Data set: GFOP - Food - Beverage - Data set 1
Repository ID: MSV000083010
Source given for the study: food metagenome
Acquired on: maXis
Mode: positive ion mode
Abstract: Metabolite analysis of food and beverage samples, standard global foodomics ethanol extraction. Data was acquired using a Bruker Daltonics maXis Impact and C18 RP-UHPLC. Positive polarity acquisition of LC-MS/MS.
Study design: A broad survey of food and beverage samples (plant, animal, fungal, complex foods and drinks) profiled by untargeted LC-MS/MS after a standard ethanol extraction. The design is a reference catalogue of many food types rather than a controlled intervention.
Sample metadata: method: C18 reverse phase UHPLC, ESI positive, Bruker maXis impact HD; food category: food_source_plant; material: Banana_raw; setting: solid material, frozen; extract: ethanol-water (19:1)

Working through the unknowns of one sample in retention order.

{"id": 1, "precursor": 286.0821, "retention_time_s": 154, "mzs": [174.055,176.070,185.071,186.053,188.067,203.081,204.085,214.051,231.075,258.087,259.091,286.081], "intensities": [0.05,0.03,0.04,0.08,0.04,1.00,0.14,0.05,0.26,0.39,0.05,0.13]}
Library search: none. Candidate ion formulas, none certain: C14H12N3O4+ (score 0.69, explains 66%). The first would be C14H11N3O4 as [M+H]+. If C14H12N3O4+: assigned ions: 258.087 C13H12N3O3+, 231.075 C12H11N2O3+, 214.051 C12H8NO3+, 203.081 C11H11N2O2+, 174.055 C10H8NO2+. Precursor loses CO to 258.087.

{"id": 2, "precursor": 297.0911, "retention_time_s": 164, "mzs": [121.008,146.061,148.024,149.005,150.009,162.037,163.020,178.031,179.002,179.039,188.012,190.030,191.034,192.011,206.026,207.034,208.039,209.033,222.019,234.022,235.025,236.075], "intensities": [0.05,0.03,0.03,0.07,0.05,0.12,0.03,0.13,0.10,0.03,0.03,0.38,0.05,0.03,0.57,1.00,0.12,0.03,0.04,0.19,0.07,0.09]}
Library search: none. Candidate ion formulas, none certain: C13H17N2O4S+ (score 0.22, explains 82%).

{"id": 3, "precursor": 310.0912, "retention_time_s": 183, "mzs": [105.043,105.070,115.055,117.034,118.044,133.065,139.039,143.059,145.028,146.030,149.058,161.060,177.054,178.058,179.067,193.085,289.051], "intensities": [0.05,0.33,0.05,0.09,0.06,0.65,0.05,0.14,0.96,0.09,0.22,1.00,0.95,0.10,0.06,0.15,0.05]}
Tentative composition C14H16NO7+. A better scan would help confirm this. (p = 0.83).
Annotated peaks: 105.070 C8H9+; 115.055 C9H7+; 117.034 C8H5O+; 133.065 C9H9O+; 139.039 C7H7O3+; 145.028 C9H5O2+; 161.060 C10H9O2+; 177.054 C10H9O3+; 193.085 C11H13O3+

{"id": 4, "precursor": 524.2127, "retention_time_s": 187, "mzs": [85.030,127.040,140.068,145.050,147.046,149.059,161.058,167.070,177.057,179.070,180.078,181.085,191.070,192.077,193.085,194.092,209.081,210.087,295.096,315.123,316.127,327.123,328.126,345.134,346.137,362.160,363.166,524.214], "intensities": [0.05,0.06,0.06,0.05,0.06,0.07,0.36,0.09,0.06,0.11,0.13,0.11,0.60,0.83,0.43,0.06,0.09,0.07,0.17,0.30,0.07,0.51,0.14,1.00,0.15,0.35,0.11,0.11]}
Tentative composition C25H34NO11+. (p = 0.54).
Annotated peaks: 145.050 C6H9O4+; 149.059 C9H9O2+; 167.070 C9H11O3+; 179.070 C10H11O3+; 180.078 C10H12O3+•; 181.085 C10H13O3+; 191.070 C11H11O3+; 193.085 C11H13O3+; 209.081 C11H13O4+; 315.123 C18H19O5+; 327.123 C19H19O5+; 345.134 C19H21O6+; 362.160 C19H24NO6+; 524.214 C25H34NO11+ precursor

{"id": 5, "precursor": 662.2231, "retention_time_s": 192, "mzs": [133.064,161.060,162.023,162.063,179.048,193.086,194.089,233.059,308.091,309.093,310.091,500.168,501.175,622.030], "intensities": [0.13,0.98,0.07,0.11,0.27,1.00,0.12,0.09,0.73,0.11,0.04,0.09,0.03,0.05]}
Ion C27H40N3O14S+, likely [M+H]+ of C27H39N3O14S; structure open. (p = 0.83).
Annotated peaks: 133.064 C9H9O+; 161.060 C10H9O2+; 162.023 C5H8NO3S+; 193.086 C11H13O3+; 500.168 C21H30N3O9S+
Chance of each structure for C27H39N3O14S [M+H]+: COc1cc(C=CCSCC(NC(=O)CCC(N)C(=O)O)C(=O)NCC(=O)O)cc(OC)c1OC1OC(CO)C(O)C(O)C1O (in silico) 0.21; something else 0.79

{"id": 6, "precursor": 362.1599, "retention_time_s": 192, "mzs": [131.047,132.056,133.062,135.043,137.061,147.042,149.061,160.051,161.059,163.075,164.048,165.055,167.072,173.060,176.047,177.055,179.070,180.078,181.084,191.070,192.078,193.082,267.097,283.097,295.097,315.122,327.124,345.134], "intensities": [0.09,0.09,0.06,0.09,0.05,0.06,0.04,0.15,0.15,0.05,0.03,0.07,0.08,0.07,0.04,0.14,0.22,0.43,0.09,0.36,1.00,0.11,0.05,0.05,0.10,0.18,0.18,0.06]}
Ion C19H24NO6+, likely [M+NH4]+ of C19H20O6; structure open. (p = 0.74).
Annotated peaks: 135.043 C8H7O2+; 160.051 C10H8O2+•; 161.059 C10H9O2+; 163.075 C10H11O2+; 165.055 C9H9O3+; 173.060 C11H9O2+; 177.055 C10H9O3+; 179.070 C10H11O3+; 180.078 C10H12O3+•; 191.070 C11H11O3+; 192.078 C11H12O3+•; 283.097 C17H15O4+ loss of C2H9NO2; 295.097 C18H15O4+ loss of CH9NO2; 315.122 C18H19O5+ loss of CH5NO; 327.124 C19H19O5+ loss of H2O + NH3; 345.134 C19H21O6+ loss of NH3

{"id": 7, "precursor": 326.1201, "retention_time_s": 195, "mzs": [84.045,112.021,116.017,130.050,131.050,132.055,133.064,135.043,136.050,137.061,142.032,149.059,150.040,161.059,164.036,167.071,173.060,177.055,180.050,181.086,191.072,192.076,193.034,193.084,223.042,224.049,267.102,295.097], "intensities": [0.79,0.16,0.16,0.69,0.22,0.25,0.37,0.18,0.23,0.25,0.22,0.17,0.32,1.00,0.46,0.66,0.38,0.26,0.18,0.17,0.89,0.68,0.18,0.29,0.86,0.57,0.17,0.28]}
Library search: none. No formula scored well. By mass alone: 132.055 C7H6N3+, 130.050 C5H8NO3+, 84.045 C4H6NO+.

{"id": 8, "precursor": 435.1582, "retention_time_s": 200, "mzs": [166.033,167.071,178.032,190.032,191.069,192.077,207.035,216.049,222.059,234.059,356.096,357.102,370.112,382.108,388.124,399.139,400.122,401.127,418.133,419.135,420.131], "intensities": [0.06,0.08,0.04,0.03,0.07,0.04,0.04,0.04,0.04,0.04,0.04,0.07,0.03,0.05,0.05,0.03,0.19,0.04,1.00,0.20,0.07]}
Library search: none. Candidate ion formulas, none certain: C21H27N2O6S+ (score 0.71, explains 79%). The first would be C21H26N2O6S as [M+H]+. If C21H27N2O6S+: fragment formulas: 418.133 C21H24NO6S+, 400.122 C21H22NO5S+, 382.108 C21H20NO4S+, 356.096 C19H18NO4S+, 222.059 C11H12NO2S+, 167.071 C9H11O3+, 166.033 C8H8NOS+. Precursor loses NH3 to 418.133, H2O + NH3 to 400.122.

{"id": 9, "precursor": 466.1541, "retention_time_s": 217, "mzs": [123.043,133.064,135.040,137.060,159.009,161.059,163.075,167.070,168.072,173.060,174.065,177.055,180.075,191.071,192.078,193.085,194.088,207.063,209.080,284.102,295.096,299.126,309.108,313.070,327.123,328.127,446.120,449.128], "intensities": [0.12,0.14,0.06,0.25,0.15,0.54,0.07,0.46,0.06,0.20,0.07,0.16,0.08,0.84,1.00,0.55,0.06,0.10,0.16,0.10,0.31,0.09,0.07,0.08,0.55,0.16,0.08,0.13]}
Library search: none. No formula scored well. Precursor loses NH3 to 449.128.

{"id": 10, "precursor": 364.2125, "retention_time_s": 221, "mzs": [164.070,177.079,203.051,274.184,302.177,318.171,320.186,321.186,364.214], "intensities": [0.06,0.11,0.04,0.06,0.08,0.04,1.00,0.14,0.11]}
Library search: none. Candidate ion formulas, none certain: C20H30NO5+ (score 0.53, explains 62%). If C20H30NO5+: fragments: 320.186 C18H26NO4+, 164.070 C9H10NO2+.

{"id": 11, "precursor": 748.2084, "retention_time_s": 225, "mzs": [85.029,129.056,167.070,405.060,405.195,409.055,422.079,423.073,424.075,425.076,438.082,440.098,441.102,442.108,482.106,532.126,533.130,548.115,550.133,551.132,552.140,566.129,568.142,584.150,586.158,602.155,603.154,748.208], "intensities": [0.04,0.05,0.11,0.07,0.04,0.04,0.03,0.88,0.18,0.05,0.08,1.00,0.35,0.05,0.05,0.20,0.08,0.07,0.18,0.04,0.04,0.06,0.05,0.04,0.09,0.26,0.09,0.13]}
Tentative composition C34H38NO18+. (p = 0.76).
Annotated peaks: 85.029 C4H5O2+; 167.070 C9H11O3+; 405.060 C22H13O8+; 409.055 C21H13O9+; 423.073 C22H15O9+; 438.082 C22H16NO9+; 440.098 C22H18NO9+; 482.106 C24H20NO10+; 532.126 C18H28O18+•; 550.133 C28H24NO11+; 551.132 C32H23O9+; 566.129 C28H24NO12+; 603.154 C25H31O17+; 748.208 C34H38NO18+ precursor

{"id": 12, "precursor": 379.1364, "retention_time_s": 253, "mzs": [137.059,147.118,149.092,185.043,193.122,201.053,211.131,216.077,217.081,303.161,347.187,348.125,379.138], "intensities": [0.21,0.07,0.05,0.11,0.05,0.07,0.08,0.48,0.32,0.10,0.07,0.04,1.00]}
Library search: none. No formula scored well. By mass alone: 147.118 C11H15+.

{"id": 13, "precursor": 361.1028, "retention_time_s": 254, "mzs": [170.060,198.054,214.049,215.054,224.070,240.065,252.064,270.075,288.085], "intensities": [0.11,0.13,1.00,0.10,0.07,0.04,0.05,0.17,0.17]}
Tentative composition C17H17N2O7+. (p = 0.81).
Annotated peaks: 170.060 C11H8NO+; 198.054 C12H8NO2+; 214.049 C12H8NO3+; 224.070 C14H10NO2+; 240.065 C14H10NO3+; 270.075 C15H12NO4+ loss of C2H5NO3; 288.085 C15H14NO5+ loss of C2H3NO2

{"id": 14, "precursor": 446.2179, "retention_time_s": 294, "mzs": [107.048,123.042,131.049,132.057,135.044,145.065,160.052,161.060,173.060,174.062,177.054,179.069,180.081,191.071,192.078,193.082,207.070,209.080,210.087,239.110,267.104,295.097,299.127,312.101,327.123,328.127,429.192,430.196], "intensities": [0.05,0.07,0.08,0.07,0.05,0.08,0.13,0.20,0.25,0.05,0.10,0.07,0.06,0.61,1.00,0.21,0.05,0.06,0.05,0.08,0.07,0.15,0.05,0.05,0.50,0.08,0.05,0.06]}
Tentative composition C24H32NO7+. A better scan would help confirm this. (p = 0.71).
Annotated peaks: 107.048 C7H7O+; 131.049 C9H7O+; 135.044 C8H7O2+; 145.065 C10H9O+; 160.052 C10H8O2+•; 161.060 C10H9O2+; 173.060 C11H9O2+; 177.054 C10H9O3+; 180.081 C13H10N+; 191.071 C11H11O3+; 192.078 C11H12O3+•; 209.080 C11H13O4+; 299.127 C18H19O4+; 327.123 C19H19O5+; 429.192 C24H29O7+ loss of NH3

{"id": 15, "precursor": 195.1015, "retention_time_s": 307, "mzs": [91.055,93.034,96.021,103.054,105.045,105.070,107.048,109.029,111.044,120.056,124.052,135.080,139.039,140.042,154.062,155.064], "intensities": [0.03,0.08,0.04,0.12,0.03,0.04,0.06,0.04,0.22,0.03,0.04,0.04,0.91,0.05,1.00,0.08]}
Composition C11H15O3+; not identified further. Likely class: Phenols. (p = 1.00).
Annotated peaks: 93.034 C6H5O+; 103.054 C8H7+ loss of C3H8O3; 105.070 C8H9+ loss of C3H6O3; 107.048 C7H7O+ loss of C4H8O2; 109.029 C6H5O2+ loss of C5H10O; 111.044 C6H7O2+ loss of C5H8O; 135.080 C9H11O+ loss of C2H4O2; 139.039 C7H7O3+ loss of C4H8; 154.062 C8H10O3+•

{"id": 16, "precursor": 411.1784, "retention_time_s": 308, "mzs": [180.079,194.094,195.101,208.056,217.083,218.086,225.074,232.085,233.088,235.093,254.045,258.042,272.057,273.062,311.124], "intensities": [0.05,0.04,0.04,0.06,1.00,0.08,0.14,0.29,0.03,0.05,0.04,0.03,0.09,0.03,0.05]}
Tentatively Methoxyeugenol, C=CCc1cc(OC)c(O)c(OC)c1 or a related isomer (C11H14O3, [2M+Na]+). This ion alone may not settle the call. (p = 0.64).
Annotated peaks: 217.083 C11H14NaO3+; 232.085 C15H13NaO+•; 235.093 C11H16NaO4+; 311.124 C17H20NaO4+

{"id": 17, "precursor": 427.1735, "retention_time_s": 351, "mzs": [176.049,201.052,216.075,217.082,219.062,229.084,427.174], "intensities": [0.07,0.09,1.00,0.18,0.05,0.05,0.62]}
Ion C22H28NaO7+, likely [M+Na]+ of C22H28O7; structure open. (p = 0.85).
Annotated peaks: 201.052 C10H10NaO3+; 216.075 C11H13NaO3+•; 219.062 C10H12NaO4+; 229.084 C12H14NaO3+; 427.174 C22H28NaO7+ precursor
Chance of each structure for C22H28O7 [M+Na]+: C=CCc1cc(OC)c(OC(C)C(O)c2cc(OC)c(O)c(OC)c2)c(OC)c1 0.17; C=CCc1cc(OC)c(OC(C)C(O)c2cc(O)c(OC)c(OC)c2)c(OC)c1 0.12; something else 0.71

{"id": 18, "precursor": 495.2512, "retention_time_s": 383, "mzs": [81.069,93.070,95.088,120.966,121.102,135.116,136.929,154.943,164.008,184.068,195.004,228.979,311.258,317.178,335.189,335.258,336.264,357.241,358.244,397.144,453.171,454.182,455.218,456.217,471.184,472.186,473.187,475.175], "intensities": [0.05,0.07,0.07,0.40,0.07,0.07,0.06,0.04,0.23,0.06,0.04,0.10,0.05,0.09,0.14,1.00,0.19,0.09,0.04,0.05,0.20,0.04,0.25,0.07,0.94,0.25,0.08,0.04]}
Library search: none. No formula scored well. By mass alone: 135.116 C10H15+, 121.102 C9H13+, 93.070 C7H9+, 81.069 C6H9+.

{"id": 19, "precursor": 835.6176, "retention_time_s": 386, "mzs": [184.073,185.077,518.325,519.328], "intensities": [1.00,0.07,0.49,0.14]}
A weak lead: PC 36:2;O2, C44H84NO10P, [M+NH4]+. (p = 0.61).
Annotated peaks: 184.073 C5H15NO4P+; 518.325 C26H49NO7P+
